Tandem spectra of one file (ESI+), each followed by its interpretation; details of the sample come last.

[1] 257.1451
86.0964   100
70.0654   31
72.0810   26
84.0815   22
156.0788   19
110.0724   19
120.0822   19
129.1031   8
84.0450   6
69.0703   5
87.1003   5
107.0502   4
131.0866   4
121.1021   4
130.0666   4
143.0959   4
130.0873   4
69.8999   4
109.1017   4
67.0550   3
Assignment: Small ions: 129.1031 C6H13N2O+, 84.0815 C5H10N+, 84.0450 C4H6NO+, 72.0810 C4H10N+, 70.0654 C4H8N+. Commonly read as 84.0815 (lysine or pipecolate immonium), 70.0654 (proline immonium), though other structures fit. It comes off at 1.9 min.

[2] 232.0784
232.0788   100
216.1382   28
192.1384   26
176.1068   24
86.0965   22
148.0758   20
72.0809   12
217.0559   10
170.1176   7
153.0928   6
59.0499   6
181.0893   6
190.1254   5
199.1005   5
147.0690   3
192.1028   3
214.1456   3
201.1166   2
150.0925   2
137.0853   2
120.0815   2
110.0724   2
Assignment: Small ions: 120.0815 C8H10N+, 72.0809 C4H10N+, 59.0499 C3H7O+. It comes off at 2.2 min.

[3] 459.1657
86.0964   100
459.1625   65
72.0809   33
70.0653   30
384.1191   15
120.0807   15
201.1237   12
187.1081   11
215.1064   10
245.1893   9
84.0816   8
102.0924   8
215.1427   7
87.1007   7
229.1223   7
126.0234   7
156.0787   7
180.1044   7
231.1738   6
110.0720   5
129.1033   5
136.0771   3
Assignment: Small ions: 120.0807 C8H10N+, 102.0924 C5H12NO+, 86.0964 C5H12N+, 84.0816 C5H10N+, 72.0809 C4H10N+, 70.0653 C4H8N+. Commonly read as 86.0964 (leucine or isoleucine immonium), 70.0653 (proline immonium), though other structures fit. It comes off at 2.6 min.

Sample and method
Source: Mus musculus
Instrument: Q-Exactive
Preparation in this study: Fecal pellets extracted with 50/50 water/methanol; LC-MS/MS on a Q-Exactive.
Genotype: LDLR knockout
Medium: high-fat diet
Latitude and longitude as deposited: 32.84 N, 117.26 W
Cage: 1
Material: feces
Setting: In chamber
Treatment: intermittent hypoxia (IHH)
Time: collection 5
Dose: 8 weeks
Extract: 50/50 water/methanol
Project: Mouse Fecal Metabolites
Keywords: Mouse, Fecal, Feces
Repository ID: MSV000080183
